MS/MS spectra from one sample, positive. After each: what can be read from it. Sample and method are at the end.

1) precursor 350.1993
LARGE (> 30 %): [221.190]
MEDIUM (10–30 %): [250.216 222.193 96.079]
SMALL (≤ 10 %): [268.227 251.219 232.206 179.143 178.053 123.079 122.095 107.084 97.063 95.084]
Candidate ion formulas, none certain: C16H32NO5S+ 0.17. Retention time: 6.1 min.

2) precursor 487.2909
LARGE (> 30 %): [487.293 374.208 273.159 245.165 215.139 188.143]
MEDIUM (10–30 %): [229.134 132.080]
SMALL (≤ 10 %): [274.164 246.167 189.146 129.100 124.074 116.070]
Ion C26H39N4O5+, likely [M+H]+ of C26H38N4O5; structure open. Retention time: 6.3 min.
Peak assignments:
  m/z 273.159 C16H21N2O2+
  m/z 245.165 C15H21N2O+
  m/z 188.143 C13H18N+
  m/z 132.080 C9H10N+
  m/z 129.100 C6H13N2O+
  m/z 124.074 C7H10NO+
  m/z 116.070 C5H10NO2+

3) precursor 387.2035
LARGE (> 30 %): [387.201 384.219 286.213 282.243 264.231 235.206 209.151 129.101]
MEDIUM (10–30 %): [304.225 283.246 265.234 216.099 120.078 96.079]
Unassigned. Retention time: 6.6 min.

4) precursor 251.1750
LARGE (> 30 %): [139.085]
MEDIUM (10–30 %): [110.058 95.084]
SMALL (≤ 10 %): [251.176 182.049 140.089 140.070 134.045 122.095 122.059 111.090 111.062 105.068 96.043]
Ion formula probably C14H23N2O2+. Retention time: 6.6 min.
Peak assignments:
  m/z 139.085 C7H11N2O+
  m/z 122.095 C8H12N+
  m/z 110.058 C6H8NO+
  m/z 95.084 C7H11+
Chance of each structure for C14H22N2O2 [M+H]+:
  Pyrrolizixenamide D, CC(C)CCCC(=O)NC1=CC(=O)C2CCCN12 0.24
  Pyrrolizixenamide B, CCCCCCC(=O)NC1=CC(=O)C2CCCN12 0.15
  CCC(C)CCC(=O)NC1=CC(=O)C2CCCN12 (in silico) 0.03
  something else 0.58

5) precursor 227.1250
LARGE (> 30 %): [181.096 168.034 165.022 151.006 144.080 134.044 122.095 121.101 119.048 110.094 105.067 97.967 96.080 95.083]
Mass differences fit C5H8O4 to 95.083. Retention time: 6.7 min.

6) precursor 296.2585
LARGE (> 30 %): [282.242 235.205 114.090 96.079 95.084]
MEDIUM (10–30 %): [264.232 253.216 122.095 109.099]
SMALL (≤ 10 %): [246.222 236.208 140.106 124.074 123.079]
Mass differences fit CH4O to 264.232. Candidate ion formulas, none certain: C18H34NO2+ 0.69. Under C18H34NO2+: fragment formulas: 282.242 C17H32NO2+, 264.232 C17H30NO+, 253.216 C16H29O2+, 246.222 C17H28N+, 235.205 C16H27O+, 140.106 C8H14NO+, 124.074 C7H10NO+, 123.079 C8H11O+, 122.095 C8H12N+, 114.090 C6H12NO+, 109.099 C8H13+, 96.079 C6H10N+, 95.084 C7H11+. Retention time: 6.9 min.

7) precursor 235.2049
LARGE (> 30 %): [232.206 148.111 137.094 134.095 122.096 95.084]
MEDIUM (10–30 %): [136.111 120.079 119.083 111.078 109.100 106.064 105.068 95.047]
Not annotated. Retention time: 7.3 min.

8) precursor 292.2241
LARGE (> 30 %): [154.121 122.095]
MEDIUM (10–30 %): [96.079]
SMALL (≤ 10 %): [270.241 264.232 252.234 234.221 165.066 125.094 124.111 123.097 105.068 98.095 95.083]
Candidate ion formulas, none certain: C18H30NO2+ 0.70. The first would be C18H29NO2 as [M+H]+. Under C18H30NO2+: fragment formulas: 264.232 C17H30NO+, 154.121 C9H16NO+, 125.094 C8H13O+, 122.095 C8H12N+, 105.068 C8H9+, 96.079 C6H10N+, 95.083 C7H11+. Retention time: 7.3 min.

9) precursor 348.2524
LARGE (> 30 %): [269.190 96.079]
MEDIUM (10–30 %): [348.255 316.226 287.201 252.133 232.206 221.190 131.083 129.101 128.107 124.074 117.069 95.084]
Mass differences fit CH4O to 316.226. Candidate ion formulas, none certain: C21H34NO3+ 0.78. Under C21H34NO3+: fragment formulas: 316.226 C20H30NO2+, 287.201 C19H27O2+, 269.190 C19H25O+, 232.206 C16H26N+, 221.190 C15H25O+, 131.083 C10H11+, 128.107 C7H14NO+, 124.074 C7H10NO+, 117.069 C9H9+, 96.079 C6H10N+, 95.084 C7H11+. Retention time: 7.5 min.

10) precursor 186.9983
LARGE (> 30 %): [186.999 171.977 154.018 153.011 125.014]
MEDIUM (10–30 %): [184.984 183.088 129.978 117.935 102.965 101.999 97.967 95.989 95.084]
Ion formula probably C6H7N2OS2+. Retention time: 7.6 min.
Peak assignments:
  m/z 186.999 C6H7N2OS2+ (precursor)
  m/z 153.011 C6H5N2OS+
  m/z 129.978 C4H4NS2+
  m/z 125.014 C5H5N2S+
  m/z 102.965 C3H3S2+
  m/z 101.999 C3H4NOS+
  m/z 97.967 C3NOS+
  m/z 95.989 C4H2NS+
Chance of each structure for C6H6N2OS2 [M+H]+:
  pyrrothine, Cn1c2cssc-2c(N)c1=O 0.37
  COc1nc2cssc-2c1N (in silico) 0.03
  something else 0.60

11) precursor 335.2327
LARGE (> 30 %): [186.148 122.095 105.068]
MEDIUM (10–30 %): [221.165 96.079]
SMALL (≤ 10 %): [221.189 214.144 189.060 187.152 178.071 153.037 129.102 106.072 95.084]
Ion C19H31N2O3+, likely [M+H]+ of C19H30N2O3; structure open. Retention time: 7.7 min.
Peak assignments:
  m/z 221.189 C15H25O+
  m/z 221.165 C13H21N2O+
  m/z 186.148 C10H20NO2+
  m/z 129.102 C6H13N2O+
  m/z 122.095 C8H12N+
  m/z 105.068 C8H9+
  m/z 96.079 C6H10N+
  m/z 95.084 C7H11+

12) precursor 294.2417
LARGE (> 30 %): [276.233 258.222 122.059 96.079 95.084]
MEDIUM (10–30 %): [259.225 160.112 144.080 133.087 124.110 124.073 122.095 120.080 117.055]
The ion is C18H32NO2+. This scan alone may not settle the call. Retention time: 7.8 min.
Peak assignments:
  m/z 276.233 C18H30NO+
  m/z 258.222 C18H28N+
  m/z 160.112 C11H14N+
  m/z 144.080 C10H10N+
  m/z 124.110 C8H14N+
  m/z 124.073 C7H10NO+
  m/z 122.095 C8H12N+
  m/z 122.059 C7H8NO+
  m/z 120.080 C8H10N+
  m/z 96.079 C6H10N+
  m/z 95.084 C7H11+

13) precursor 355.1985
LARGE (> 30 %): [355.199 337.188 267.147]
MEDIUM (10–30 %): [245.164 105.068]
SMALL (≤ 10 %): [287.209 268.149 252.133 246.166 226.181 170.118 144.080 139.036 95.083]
Ion formula probably C21H27N2O3+. Retention time: 7.9 min.
Peak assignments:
  m/z 355.199 C21H27N2O3+ (precursor)
  m/z 337.188 C21H25N2O2+
  m/z 267.147 C17H19N2O+
  m/z 252.133 C17H18NO+
  m/z 245.164 C15H21N2O+
  m/z 144.080 C10H10N+
  m/z 139.036 C7H7O3+
  m/z 105.068 C8H9+

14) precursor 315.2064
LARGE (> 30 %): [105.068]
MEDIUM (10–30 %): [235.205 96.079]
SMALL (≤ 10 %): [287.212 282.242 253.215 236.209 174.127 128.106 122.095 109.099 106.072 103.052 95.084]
Candidate ion formulas, none certain: C19H27N2O2+ 0.32. Retention time: 8.0 min.

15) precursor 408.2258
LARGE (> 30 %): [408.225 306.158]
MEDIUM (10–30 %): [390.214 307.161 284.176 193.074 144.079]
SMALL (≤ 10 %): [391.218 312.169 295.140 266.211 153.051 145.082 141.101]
Mass differences fit H2O to 390.214. Candidate ion formulas, none certain: C22H29F3N3O+ 0.70. The first would be C22H28F3N3O as [M+H]+. Under C22H29F3N3O+: fragments: 390.214 C22H27F3N3+, 312.169 C20H23FNO+, 295.140 C16H18F3N2+, 141.101 C7H13N2O+. Retention time: 8.1 min.

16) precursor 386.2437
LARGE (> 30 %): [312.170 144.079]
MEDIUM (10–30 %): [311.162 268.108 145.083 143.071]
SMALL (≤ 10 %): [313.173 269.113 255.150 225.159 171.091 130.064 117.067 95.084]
Candidate ion formulas, none certain: C22H32N3O3+ 0.21. Retention time: 8.1 min.

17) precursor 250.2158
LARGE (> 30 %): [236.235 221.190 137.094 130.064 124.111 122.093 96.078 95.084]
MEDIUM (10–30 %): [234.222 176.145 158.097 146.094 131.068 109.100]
Ion formula probably C16H28NO+. Retention time: 8.1 min.

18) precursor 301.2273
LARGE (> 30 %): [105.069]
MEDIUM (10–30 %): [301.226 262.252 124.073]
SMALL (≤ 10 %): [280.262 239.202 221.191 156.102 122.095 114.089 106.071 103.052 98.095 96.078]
Fragments with one fitting formula: 156.102 C8H14NO2+, 98.095 C6H12N+. Candidate ion formulas, none certain: C19H29N2O+ 0.21. Retention time: 8.6 min.

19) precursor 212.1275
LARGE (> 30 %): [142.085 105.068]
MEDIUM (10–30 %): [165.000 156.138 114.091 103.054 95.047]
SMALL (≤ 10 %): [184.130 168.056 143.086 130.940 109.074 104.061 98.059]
Ion formula probably C11H18NO3+. Retention time: 8.6 min.
Peak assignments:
  m/z 184.130 C10H18NO2+
  m/z 156.138 C9H18NO+
  m/z 142.085 C7H12NO2+
  m/z 114.091 C6H12NO+
  m/z 105.068 C8H9+
  m/z 103.054 C8H7+
  m/z 98.059 C5H8NO+
  m/z 95.047 C6H7O+

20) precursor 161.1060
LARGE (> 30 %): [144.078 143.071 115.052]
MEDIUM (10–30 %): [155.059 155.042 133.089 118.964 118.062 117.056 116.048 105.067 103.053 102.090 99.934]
Ion C10H13N2+, likely [M+H]+ of C10H12N2; structure open. Class: Indoles and derivatives. This scan alone may not settle the call. Retention time: 9.0 min.
Peak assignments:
  m/z 144.078 C10H10N+
  m/z 118.062 C8H8N+
  m/z 116.048 C8H6N+
  m/z 115.052 C9H7+
  m/z 103.053 C8H7+
Chance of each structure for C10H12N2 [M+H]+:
  Tryptamine, NCCc1c[nH]c2ccccc12 0.19
  Anatabine, C1=CCC(c2cccnc2)NC1 0.06
  (4-methyl-1H-indol-7-yl)methanamine, Cc1ccc(CN)c2[nH]ccc12 0.04
  something else 0.71

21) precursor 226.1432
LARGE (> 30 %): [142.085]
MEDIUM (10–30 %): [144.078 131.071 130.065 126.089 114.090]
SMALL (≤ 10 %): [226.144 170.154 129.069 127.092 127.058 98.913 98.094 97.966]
Ion C12H20NO3+, likely [M+H]+ of C12H19NO3; structure open. Retention time: 9.0 min.
Peak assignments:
  m/z 226.144 C12H20NO3+ (precursor)
  m/z 170.154 C10H20NO+
  m/z 144.078 C10H10N+
  m/z 142.085 C7H12NO2+
  m/z 130.065 C9H8N+
  m/z 129.069 C10H9+
  m/z 126.089 C7H12NO+
  m/z 114.090 C6H12NO+
  m/z 98.094 C6H12N+

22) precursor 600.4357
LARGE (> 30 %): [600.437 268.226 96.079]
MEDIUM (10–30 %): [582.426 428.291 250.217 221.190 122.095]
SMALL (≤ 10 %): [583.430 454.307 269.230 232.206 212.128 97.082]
Mass differences fit H2O to 582.426. Candidate ion formulas, none certain: C35H58N3O5+ 0.35. Retention time: 9.3 min.

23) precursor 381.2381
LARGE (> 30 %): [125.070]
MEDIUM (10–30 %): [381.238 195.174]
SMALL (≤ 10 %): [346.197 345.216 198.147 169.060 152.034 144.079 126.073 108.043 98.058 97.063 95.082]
Candidate ion formulas, none certain: C20H33N2O5+ 0.11. Retention time: 9.4 min.

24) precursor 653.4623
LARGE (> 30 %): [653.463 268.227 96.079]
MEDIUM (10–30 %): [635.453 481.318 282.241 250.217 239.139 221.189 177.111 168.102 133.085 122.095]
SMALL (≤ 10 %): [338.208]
Mass differences fit H2O to 635.453. Candidate ion formulas, none certain: C38H61N4O5+ 0.19; C43H61N2O3+ 0.09. Retention time: 9.4 min.

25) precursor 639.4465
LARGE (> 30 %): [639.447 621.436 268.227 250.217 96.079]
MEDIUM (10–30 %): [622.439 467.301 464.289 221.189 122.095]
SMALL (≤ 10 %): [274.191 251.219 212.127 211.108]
Mass differences fit H2O to 621.436. Candidate ion formulas, none certain: C42H59N2O3+ 0.37; C37H59N4O5+ 0.16. Retention time: 9.5 min.

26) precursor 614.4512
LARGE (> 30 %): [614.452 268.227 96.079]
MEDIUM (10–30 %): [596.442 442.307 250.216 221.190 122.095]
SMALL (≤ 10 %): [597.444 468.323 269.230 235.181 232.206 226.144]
Mass differences fit H2O to 596.442. Candidate ion formulas, none certain: C34H65NO6P+ 0.75; C36H60N3O5+ 0.24. The first would be C34H64NO6P as [M+H]+. Under C34H65NO6P+: assigned ions: 596.442 C34H63NO5P+, 442.307 C24H45NO4P+, 268.227 C16H30NO2+, 250.216 C16H28NO+, 232.206 C16H26N+, 221.190 C15H25O+, 122.095 C8H12N+, 96.079 C6H10N+. Retention time: 9.5 min.

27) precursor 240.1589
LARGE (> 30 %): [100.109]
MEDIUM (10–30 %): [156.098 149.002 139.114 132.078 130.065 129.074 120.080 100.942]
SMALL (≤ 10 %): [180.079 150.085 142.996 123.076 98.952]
Ion formula probably C13H22NO3+. Retention time: 9.8 min.
Peak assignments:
  m/z 132.078 C9H10N+
  m/z 130.065 C9H8N+
  m/z 120.080 C8H10N+
  m/z 100.109 C6H14N+

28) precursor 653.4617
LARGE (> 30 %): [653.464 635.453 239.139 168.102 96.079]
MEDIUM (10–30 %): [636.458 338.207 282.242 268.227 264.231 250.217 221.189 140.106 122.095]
Mass differences fit H2O to 635.453. Candidate ion formulas, none certain: C43H61N2O3+ 0.11. Retention time: 9.9 min.

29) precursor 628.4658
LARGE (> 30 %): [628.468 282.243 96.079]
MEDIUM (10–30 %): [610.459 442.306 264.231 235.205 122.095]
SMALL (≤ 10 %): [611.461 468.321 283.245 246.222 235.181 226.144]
Candidate ion formulas, none certain: C35H67NO6P+ 0.72; C42H62NO3+ 0.27. The first would be C35H66NO6P as [M+H]+. Under C35H67NO6P+: assigned ions: 610.459 C35H65NO5P+, 468.321 C26H47NO4P+, 442.306 C24H45NO4P+, 282.243 C17H32NO2+, 264.231 C17H30NO+, 246.222 C17H28N+, 235.205 C16H27O+, 226.144 C12H20NO3+, 122.095 C8H12N+, 96.079 C6H10N+. Retention time: 9.9 min.

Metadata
Organism or sample type: Xenorhabdus
Instrument: impact
Preparation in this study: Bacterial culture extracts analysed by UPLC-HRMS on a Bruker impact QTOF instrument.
Project: Xenorhabdus Photorhabdus GoetheUni
MassIVE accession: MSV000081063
